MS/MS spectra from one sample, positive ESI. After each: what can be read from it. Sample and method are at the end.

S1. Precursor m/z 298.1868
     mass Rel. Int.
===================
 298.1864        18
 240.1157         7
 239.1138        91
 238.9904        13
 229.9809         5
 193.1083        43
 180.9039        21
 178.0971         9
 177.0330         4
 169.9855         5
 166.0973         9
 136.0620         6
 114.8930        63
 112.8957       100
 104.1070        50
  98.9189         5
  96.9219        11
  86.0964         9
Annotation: Losses from the precursor: C3H9N to 239.1138. Small ions: 166.0973 C8H12N3O+, 136.0620 C5H6N5+, 104.1070 C5H14NO+, 86.0964 C5H12N+. Eluted at 14 s.

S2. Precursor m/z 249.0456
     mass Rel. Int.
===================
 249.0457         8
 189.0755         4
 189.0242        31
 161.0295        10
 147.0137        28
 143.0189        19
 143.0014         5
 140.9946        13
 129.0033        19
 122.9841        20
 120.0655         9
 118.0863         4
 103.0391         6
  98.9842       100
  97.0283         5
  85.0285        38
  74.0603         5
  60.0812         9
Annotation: Losses from the precursor: C2H4O2 to 189.0242. Eluted at 19 s.

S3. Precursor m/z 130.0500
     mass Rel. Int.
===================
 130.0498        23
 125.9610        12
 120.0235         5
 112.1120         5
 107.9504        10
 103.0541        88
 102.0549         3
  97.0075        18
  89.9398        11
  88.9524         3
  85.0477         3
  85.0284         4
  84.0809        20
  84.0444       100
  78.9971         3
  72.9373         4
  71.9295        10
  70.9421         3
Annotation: [M+H]+ of C5H7NO3; best candidate, uncertain: Pyroglutamic acid, O=C1CCC(C(=O)O)N1. Much of the strong signal is not assigned to this ion. Eluted at 29 s.

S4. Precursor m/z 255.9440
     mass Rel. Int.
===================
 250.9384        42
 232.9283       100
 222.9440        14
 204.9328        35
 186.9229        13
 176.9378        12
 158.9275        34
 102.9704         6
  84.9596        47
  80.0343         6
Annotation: Likely inorganic or metal-containing ion. Estimated probability 0.80. Eluted at 129 s.

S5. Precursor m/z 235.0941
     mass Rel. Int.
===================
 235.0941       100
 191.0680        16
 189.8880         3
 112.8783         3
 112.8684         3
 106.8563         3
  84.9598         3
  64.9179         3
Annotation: Tentative composition C11H16NaO4+. Eluted at 179 s.

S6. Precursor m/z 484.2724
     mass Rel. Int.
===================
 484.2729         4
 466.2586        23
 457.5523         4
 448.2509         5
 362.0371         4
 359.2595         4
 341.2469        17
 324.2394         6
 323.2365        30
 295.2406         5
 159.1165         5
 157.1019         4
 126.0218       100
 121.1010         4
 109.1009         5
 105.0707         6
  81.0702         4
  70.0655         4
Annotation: Tentative composition C25H42NO6S+. Estimated probability 0.89. Eluted at 200 s.
Assigned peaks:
81.0702 = C6H9+
105.0707 = C8H9+
109.1009 = C8H13+
121.1010 = C9H13+
126.0218 = C2H8NO3S+
157.1019 = C12H13+
159.1165 = C12H15+
323.2365 = C23H31O+
341.2469 = C23H33O2+
448.2509 = C25H38NO4S+
484.2729 = precursor

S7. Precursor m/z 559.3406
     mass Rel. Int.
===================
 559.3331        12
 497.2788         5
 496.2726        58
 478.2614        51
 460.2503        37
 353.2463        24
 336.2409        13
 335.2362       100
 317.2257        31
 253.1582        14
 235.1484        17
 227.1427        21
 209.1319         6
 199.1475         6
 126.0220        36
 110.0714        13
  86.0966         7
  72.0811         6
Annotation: Ranked ion formulas (unconfirmed): C28H51N2O7S+ (91% of fragment height). Small ions: 110.0714 C5H8N3+, 86.0966 C5H12N+, 72.0811 C4H10N+. Eluted at 229 s.

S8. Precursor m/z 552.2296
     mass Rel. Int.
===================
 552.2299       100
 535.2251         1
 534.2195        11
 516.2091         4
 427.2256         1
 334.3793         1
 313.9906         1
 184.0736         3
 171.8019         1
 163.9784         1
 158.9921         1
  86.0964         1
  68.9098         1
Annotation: Ranked ion formulas (unconfirmed): C20H40N3NaO11P+ (77% of fragment height). Losses from the precursor: H2O to 534.2195, 2 H2O to 516.2091. Small ions: 86.0964 C5H12N+. Eluted at 229 s.

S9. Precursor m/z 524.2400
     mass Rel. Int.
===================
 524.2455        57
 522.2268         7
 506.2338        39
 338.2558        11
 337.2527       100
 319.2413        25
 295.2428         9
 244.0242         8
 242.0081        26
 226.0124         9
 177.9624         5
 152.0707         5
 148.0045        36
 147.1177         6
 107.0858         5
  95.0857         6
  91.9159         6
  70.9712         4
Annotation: Small ions: 152.0707 C8H10NO2+, 107.0858 C8H11+, 95.0857 C7H11+. Eluted at 247 s.

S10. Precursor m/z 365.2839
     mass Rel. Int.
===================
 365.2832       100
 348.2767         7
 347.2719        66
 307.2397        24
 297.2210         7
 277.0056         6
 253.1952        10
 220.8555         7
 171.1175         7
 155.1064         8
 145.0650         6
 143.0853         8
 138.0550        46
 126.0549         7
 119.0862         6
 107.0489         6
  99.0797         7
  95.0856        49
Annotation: Small ions: 155.1064 C9H15O2+, 143.0853 C11H11+, 138.0550 C7H8NO2+, 126.0549 C6H8NO2+, 107.0489 C7H7O+, 95.0856 C7H11+. Eluted at 263 s.

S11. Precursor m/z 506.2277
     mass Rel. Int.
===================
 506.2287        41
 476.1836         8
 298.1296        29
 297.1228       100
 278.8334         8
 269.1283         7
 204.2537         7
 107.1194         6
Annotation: [M+H]+ of C28H31N3O6; best candidate, uncertain: COc1ccc(CCNC(=O)c2ccc3c(c2)nc(C)n3-c2cc(OC)c(OC)c(OC)c2)cc1OC. Estimated probability 0.63. Eluted at 266 s.
Chance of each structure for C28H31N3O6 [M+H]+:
COc1ccc(CCNC(=O)c2ccc3c(c2)nc(C)n3-c2cc(OC)c(OC)c(OC)c2)cc1OC 0.63
something else 0.37
Assigned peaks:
269.1283 = C16H17N2O2+
297.1228 = C17H17N2O3+
506.2287 = precursor

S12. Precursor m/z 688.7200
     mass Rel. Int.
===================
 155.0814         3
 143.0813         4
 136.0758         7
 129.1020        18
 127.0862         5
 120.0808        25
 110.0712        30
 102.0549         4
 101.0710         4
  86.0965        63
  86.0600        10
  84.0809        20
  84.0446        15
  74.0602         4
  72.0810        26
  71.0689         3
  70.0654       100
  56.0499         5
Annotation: Small ions: 136.0758 C8H10NO+, 129.1020 C6H13N2O+, 120.0808 C8H10N+, 110.0712 C5H8N3+, 86.0965 C5H12N+, 86.0600 C4H8NO+, 84.0809 C5H10N+, 84.0446 C4H6NO+, 72.0810 C4H10N+, 70.0654 C4H8N+. Eluted at 274 s.

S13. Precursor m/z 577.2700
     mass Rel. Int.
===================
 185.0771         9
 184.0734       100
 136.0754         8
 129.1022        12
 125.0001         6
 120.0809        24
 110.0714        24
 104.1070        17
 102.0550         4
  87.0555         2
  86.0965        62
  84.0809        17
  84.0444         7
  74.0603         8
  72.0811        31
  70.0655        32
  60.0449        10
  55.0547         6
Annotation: Small ions: 136.0754 C8H10NO+, 129.1022 C6H13N2O+, 120.0809 C8H10N+, 110.0714 C5H8N3+, 104.1070 C5H14NO+, 86.0965 C5H12N+, 84.0809 C5H10N+, 84.0444 C4H6NO+, 74.0603 C3H8NO+, 72.0811 C4H10N+, 70.0655 C4H8N+, 60.0449 C2H6NO+, 55.0547 C4H7+. Eluted at 278 s.

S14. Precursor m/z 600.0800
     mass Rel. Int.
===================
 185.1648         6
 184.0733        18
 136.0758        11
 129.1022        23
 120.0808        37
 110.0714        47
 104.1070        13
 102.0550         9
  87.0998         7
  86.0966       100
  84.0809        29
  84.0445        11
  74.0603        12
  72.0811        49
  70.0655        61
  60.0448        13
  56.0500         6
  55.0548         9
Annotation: Small ions: 136.0758 C8H10NO+, 129.1022 C6H13N2O+, 120.0808 C8H10N+, 110.0714 C5H8N3+, 104.1070 C5H14NO+, 102.0550 C4H8NO2+, 86.0966 C5H12N+, 84.0809 C5H10N+, 84.0445 C4H6NO+, 74.0603 C3H8NO+, 72.0811 C4H10N+, 70.0655 C4H8N+, 60.0448 C2H6NO+, 56.0500 C3H6N+, 55.0548 C4H7+. Eluted at 280 s.

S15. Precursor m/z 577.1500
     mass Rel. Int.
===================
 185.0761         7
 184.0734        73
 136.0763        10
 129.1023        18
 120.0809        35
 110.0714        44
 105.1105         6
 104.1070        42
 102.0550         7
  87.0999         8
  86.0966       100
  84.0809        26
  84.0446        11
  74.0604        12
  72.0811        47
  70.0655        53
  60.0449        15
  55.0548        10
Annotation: Ranked ion formulas (unconfirmed): C35H21N4O5+ (82% of fragment height). Small ions: 129.1023 C6H13N2O+, 120.0809 C8H10N+, 110.0714 C5H8N3+, 104.1070 C5H14NO+, 102.0550 C4H8NO2+, 86.0966 C5H12N+, 84.0809 C5H10N+, 84.0446 C4H6NO+, 74.0604 C3H8NO+, 72.0811 C4H10N+, 70.0655 C4H8N+, 60.0449 C2H6NO+. Eluted at 280 s.

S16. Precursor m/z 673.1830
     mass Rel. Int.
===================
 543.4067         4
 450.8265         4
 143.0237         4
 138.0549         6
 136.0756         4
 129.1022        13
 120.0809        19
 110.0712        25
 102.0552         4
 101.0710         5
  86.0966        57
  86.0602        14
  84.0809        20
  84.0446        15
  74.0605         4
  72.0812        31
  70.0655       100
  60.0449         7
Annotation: Small ions: 138.0549 C7H8NO2+, 129.1022 C6H13N2O+, 120.0809 C8H10N+, 110.0712 C5H8N3+, 86.0966 C5H12N+, 86.0602 C4H8NO+, 84.0809 C5H10N+, 84.0446 C4H6NO+, 72.0812 C4H10N+, 70.0655 C4H8N+, 60.0449 C2H6NO+. Eluted at 281 s.

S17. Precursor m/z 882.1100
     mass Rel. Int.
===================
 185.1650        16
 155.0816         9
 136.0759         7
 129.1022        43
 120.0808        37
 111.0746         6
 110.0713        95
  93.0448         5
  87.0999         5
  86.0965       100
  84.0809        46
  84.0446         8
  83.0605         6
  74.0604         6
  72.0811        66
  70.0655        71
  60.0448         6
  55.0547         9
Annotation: Small ions: 155.0816 C7H11N2O2+, 136.0759 C8H10NO+, 129.1022 C6H13N2O+, 120.0808 C8H10N+, 110.0713 C5H8N3+, 86.0965 C5H12N+, 84.0809 C5H10N+, 84.0446 C4H6NO+, 83.0605 C4H7N2+, 74.0604 C3H8NO+, 72.0811 C4H10N+, 70.0655 C4H8N+, 60.0448 C2H6NO+, 55.0547 C4H7+. Eluted at 282 s.

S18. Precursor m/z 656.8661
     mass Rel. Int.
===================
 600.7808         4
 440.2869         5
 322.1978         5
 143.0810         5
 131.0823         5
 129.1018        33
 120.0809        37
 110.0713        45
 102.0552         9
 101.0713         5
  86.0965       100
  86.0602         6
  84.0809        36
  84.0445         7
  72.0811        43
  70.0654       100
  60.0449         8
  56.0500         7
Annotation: Small ions: 129.1018 C6H13N2O+, 120.0809 C8H10N+, 110.0713 C5H8N3+, 102.0552 C4H8NO2+, 101.0713 C4H9N2O+, 86.0965 C5H12N+, 86.0602 C4H8NO+, 84.0809 C5H10N+, 84.0445 C4H6NO+, 72.0811 C4H10N+, 70.0654 C4H8N+, 60.0449 C2H6NO+, 56.0500 C3H6N+. Eluted at 284 s.

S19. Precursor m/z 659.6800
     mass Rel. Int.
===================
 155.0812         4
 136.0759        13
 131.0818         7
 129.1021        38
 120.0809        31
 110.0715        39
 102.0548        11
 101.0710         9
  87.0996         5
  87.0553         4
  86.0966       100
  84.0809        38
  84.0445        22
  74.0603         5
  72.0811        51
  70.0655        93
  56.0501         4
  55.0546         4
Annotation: Ranked ion formulas (unconfirmed): C44H87N2O+ (76% of fragment height). Small ions: 136.0759 C8H10NO+, 131.0818 C5H11N2O2+, 129.1021 C6H13N2O+, 120.0809 C8H10N+, 110.0715 C5H8N3+, 102.0548 C4H8NO2+, 101.0710 C4H9N2O+, 86.0966 C5H12N+, 84.0809 C5H10N+, 84.0445 C4H6NO+, 74.0603 C3H8NO+, 72.0811 C4H10N+, 70.0655 C4H8N+. Eluted at 284 s.

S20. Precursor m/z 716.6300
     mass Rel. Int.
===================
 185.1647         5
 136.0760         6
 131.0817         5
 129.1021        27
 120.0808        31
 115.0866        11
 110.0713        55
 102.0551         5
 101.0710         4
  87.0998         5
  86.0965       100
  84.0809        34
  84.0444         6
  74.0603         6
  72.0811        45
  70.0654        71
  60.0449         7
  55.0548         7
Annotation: Ranked ion formulas (unconfirmed): C44H82N3O4+ (97% of fragment height). Small ions: 136.0760 C8H10NO+, 129.1021 C6H13N2O+, 120.0808 C8H10N+, 115.0866 C5H11N2O+, 110.0713 C5H8N3+, 86.0965 C5H12N+, 84.0809 C5H10N+, 84.0444 C4H6NO+, 74.0603 C3H8NO+, 72.0811 C4H10N+, 70.0654 C4H8N+, 60.0449 C2H6NO+, 55.0548 C4H7+. Eluted at 290 s.

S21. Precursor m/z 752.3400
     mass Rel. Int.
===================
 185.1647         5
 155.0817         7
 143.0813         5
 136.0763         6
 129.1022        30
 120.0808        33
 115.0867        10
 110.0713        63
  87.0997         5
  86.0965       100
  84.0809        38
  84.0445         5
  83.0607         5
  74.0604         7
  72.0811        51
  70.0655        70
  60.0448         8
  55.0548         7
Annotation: Ranked ion formulas (unconfirmed): C27H54N5O19+ (91% of fragment height). Small ions: 155.0817 C7H11N2O2+, 143.0813 C6H11N2O2+, 129.1022 C6H13N2O+, 120.0808 C8H10N+, 115.0867 C5H11N2O+, 110.0713 C5H8N3+, 86.0965 C5H12N+, 84.0809 C5H10N+, 84.0445 C4H6NO+, 83.0607 C4H7N2+, 74.0604 C3H8NO+, 72.0811 C4H10N+, 70.0655 C4H8N+, 60.0448 C2H6NO+. Eluted at 293 s.

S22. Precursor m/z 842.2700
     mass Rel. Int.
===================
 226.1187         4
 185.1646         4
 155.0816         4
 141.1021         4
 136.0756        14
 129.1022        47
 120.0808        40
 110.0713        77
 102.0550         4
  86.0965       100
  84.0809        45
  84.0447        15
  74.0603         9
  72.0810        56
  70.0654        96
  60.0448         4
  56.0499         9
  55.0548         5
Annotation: Small ions: 136.0756 C8H10NO+, 129.1022 C6H13N2O+, 120.0808 C8H10N+, 110.0713 C5H8N3+, 86.0965 C5H12N+, 84.0809 C5H10N+, 84.0447 C4H6NO+, 74.0603 C3H8NO+, 72.0810 C4H10N+, 70.0654 C4H8N+, 56.0499 C3H6N+. Eluted at 293 s.

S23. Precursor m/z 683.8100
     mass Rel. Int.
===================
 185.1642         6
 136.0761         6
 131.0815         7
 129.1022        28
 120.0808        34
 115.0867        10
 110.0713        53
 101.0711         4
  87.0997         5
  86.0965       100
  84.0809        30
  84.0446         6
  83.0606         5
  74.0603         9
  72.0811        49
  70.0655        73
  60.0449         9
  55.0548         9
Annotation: Small ions: 136.0761 C8H10NO+, 131.0815 C5H11N2O2+, 129.1022 C6H13N2O+, 120.0808 C8H10N+, 115.0867 C5H11N2O+, 110.0713 C5H8N3+, 86.0965 C5H12N+, 84.0809 C5H10N+, 84.0446 C4H6NO+, 74.0603 C3H8NO+, 72.0811 C4H10N+, 70.0655 C4H8N+, 60.0449 C2H6NO+. Eluted at 293 s.

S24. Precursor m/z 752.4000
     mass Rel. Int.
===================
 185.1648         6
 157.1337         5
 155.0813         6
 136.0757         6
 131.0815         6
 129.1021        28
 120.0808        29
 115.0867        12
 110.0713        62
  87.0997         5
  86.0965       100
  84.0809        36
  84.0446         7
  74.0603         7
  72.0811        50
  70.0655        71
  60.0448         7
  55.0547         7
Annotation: Small ions: 157.1337 C8H17N2O+, 155.0813 C7H11N2O2+, 136.0757 C8H10NO+, 131.0815 C5H11N2O2+, 129.1021 C6H13N2O+, 120.0808 C8H10N+, 115.0867 C5H11N2O+, 110.0713 C5H8N3+, 86.0965 C5H12N+, 84.0809 C5H10N+, 84.0446 C4H6NO+, 74.0603 C3H8NO+, 72.0811 C4H10N+, 70.0655 C4H8N+, 60.0448 C2H6NO+, 55.0547 C4H7+. Eluted at 295 s.

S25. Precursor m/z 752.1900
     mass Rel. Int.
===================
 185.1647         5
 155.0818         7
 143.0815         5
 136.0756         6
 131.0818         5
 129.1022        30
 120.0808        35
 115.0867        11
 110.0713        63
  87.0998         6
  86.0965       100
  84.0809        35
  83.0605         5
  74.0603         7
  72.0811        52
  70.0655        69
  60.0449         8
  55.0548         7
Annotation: Small ions: 155.0818 C7H11N2O2+, 143.0815 C6H11N2O2+, 136.0756 C8H10NO+, 131.0818 C5H11N2O2+, 129.1022 C6H13N2O+, 120.0808 C8H10N+, 115.0867 C5H11N2O+, 110.0713 C5H8N3+, 86.0965 C5H12N+, 84.0809 C5H10N+, 74.0603 C3H8NO+, 72.0811 C4H10N+, 70.0655 C4H8N+, 60.0449 C2H6NO+. Eluted at 296 s.

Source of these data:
Organism or sample type: Mus musculus
Acquired on: Q Exactive
Preparation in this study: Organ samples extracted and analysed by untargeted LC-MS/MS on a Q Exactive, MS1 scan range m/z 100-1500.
Sex: female
Title: ABX 3D Mouse Plates 22-28
MassIVE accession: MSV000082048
